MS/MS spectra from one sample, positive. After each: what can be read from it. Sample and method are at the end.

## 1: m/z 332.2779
83.085|139 C6H11+ / 93.069|117 C7H9+ / 95.085|367 C7H11+ / 107.085|236 C8H11+ / 109.101|293 C8H13+ / 121.101|242 C9H13+ / 135.116|999 C10H15+ (C8H23NO4 lost) / 149.132|103 C11H17+ (C7H21NO4 lost) / 153.127|214 C10H17O+ (C8H21NO3 lost) / 191.178|383
Assignment: Likely formula C18H34O4 ([M+NH4]+, ion C18H38NO4+). Retention 9.6 min.
Candidates for C18H34O4 [M+NH4]+, with the chance of each: CC(C)CC(C)(C#CC(C)(CC(C)C)OCCO)OCCO 0.29; not listed 0.71

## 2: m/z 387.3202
115.086|999 C5H11N2O+ / 116.070|89 C5H10NO2+ / 351.299|161 C21H39N2O2+ (2 H2O lost) / 369.310|132 C21H41N2O3+ (H2O lost) / 387.320|70 C21H43N2O4+ precursor
Assignment: Tentatively 3-hydroxyhexadecanoyl ornithine, CCCCCCCCCCCCCC(O)CC(=O)NC(CCCN)C(=O)O or a related isomer (C21H42N2O4, [M+H]+). Retention 9.5 min.
Candidates for C21H42N2O4 [M+H]+, with the chance of each: 3-hydroxyhexadecanoyl ornithine, CCCCCCCCCCCCCC(O)CC(=O)NC(CCCN)C(=O)O 0.55; not listed 0.45

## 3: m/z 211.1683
81.070|117 C6H9+ (C7H14O2 lost) / 83.049|999 C5H7O+ (C8H16O lost) / 83.085|144 C6H11+ (C7H12O2 lost) / 84.052|512 / 93.069|120 C7H9+ (C6H14O2 lost) / 95.085|539 C7H11+ (C6H12O2 lost) / 109.101|324 C8H13+ (C5H10O2 lost) / 119.086|134 / 175.147|384 C13H19+ (2 H2O lost) / 193.159|247 C13H21O+ (H2O lost)
Assignment: Likely formula C13H22O2 ([M+H]+, ion C13H23O2+). Retention 9.3 min.
Candidates for C13H22O2 [M+H]+, with the chance of each: (3,5-dimethylcyclohexyl) 3-methylbut-2-enoate, CC(C)=CC(=O)OC1CC(C)CC(C)C1 0.20; [(E)-oct-2-enyl] (E)-2-methylbut-2-enoate, CC=C(C)C(=O)OCC=CCCCCC 0.04; cyclotridecane-1,2-dione, O=C1CCCCCCCCCCCC1=O 0.03; not listed 0.73

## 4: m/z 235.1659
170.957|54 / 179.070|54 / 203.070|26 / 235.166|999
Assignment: Composition C13H24NaO2+; not identified further. Another ion of the same compound would help confirm this. Retention 9.5 min.

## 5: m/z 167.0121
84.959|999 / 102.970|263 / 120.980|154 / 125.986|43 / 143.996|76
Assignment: Likely inorganic or metal-containing ion. Retention 9.5 min.

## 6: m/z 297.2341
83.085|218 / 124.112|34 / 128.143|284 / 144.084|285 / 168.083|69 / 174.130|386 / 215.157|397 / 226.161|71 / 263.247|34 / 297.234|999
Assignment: Fragments with one fitting formula: 128.143 C8H18N+, 124.112 C8H14N+, 83.085 C6H11+. Candidate ion formulas, none certain: C17H33N2S+ (score 0.44, explains 95%). Retention 9.4 min.

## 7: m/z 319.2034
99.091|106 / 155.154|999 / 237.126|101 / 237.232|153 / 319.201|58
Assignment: Fragments with one fitting formula: 155.154 C9H19N2+, 99.091 C5H11N2+. Candidate ion formulas, none certain: C15H31N2O3S+ (score 0.44, explains 100%). Retention 9.4 min.

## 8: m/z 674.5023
115.075|52 C6H11O2+ / 117.090|999 C6H13O2+ / 175.132|445 C9H19O3+ / 233.174|140 C12H25O4+
Assignment: Likely PPG (11), CC(O)COC(C)COC(C)COC(C)COC(C)COC(C)COC(C)COC(C)COC(C)COC(C)COC(C)CO (C33H68O12, [M+NH4]+). Class: Organooxygen compounds. Retention 9.5 min.
Candidates for C33H68O12 [M+NH4]+, with the chance of each: PPG (11), CC(O)COC(C)COC(C)COC(C)COC(C)COC(C)COC(C)COC(C)COC(C)COC(C)COC(C)CO 0.70; not listed 0.30

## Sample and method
Source given for the study: environmental samples
Mass spectrometer: Q Exactive
Preparation in this study: Soil water solid phase extraction (PPL), eluted with methanol; reverse phase C18 LC-MS/MS, Q Exactive, positive electrospray.
Study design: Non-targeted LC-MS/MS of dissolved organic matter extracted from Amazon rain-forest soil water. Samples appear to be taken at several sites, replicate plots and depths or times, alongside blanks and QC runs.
Extract: solid phase extraction (PPL), methanol
Method: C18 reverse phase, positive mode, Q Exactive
Material: soil dissolved organic matter
Setting: Amazon rain-forest soil
Title: Soil DOM
Tags: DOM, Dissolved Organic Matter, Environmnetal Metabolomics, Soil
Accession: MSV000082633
